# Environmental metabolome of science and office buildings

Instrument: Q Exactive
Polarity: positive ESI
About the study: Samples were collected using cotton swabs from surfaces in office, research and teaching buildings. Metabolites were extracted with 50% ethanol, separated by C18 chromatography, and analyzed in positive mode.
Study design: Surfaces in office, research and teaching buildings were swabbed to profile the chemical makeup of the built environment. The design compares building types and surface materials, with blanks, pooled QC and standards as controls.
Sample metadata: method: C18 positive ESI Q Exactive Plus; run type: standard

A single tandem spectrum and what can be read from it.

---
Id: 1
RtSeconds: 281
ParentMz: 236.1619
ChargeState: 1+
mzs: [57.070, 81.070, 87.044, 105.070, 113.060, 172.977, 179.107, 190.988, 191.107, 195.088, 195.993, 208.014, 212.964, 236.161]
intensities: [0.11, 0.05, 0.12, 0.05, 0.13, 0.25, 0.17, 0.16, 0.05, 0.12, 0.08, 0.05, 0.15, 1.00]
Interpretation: Composition C12H23NNaO2+; not identified further. This ion alone may not settle the call.
